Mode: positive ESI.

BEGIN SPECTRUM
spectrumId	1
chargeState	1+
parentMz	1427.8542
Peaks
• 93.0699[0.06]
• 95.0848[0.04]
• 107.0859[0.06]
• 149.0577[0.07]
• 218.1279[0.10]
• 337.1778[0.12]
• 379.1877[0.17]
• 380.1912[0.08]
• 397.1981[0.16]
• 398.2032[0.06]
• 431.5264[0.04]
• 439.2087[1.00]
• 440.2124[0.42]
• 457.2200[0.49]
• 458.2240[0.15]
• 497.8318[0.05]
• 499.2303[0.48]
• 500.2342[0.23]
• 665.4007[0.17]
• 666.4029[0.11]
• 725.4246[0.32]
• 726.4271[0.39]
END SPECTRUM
Low-mass fragments fit 107.0859 C8H11+, 93.0699 C7H9+. No confident formula. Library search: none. Eluted at 566 s.

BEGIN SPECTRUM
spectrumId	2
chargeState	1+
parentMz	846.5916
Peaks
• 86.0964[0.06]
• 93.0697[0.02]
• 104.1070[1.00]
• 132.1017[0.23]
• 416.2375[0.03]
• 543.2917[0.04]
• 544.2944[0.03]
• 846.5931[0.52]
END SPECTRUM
Low-mass fragments fit 132.1017 C6H14NO2+, 104.1070 C5H14NO+, 86.0964 C5H12N+. Commonly read as 104.1070 (choline), though other structures fit. No confident formula. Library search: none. Eluted at 569 s.

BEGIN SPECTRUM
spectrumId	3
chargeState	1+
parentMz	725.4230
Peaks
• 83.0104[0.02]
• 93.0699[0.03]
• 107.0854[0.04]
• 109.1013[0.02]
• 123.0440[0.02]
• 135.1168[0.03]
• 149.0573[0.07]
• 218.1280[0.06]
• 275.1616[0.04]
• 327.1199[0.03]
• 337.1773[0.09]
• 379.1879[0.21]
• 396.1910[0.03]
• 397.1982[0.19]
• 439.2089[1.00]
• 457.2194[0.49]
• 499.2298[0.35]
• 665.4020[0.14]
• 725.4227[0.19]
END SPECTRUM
Likely formula C40H62O10 ([M+Na]+, ion C40H62NaO10+). Another ion of the same compound would help confirm this. Confidence 0.72. Eluted at 565 s.
Assigned peaks: 107.0854: C8H11+; 149.0573: C7H10NaO2+; 337.1773: C20H26NaO3+; 379.1879: C22H28NaO4+; 397.1982: C22H30NaO5+; 439.2089: C24H32NaO6+; 457.2194: C24H34NaO7+; 499.2298: C26H36NaO8+; 665.4020: C38H58NaO8+ (loss of C2H4O2); 725.4227: C40H62NaO10+ (precursor)

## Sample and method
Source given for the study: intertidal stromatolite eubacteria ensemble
Acquired on: Q Exactive
Preparation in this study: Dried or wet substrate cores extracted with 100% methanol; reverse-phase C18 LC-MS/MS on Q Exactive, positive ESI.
Extract: methanol (100%)
Method: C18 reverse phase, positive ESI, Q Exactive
Material: stromatolite substrate core
Core depth: top
Dataset: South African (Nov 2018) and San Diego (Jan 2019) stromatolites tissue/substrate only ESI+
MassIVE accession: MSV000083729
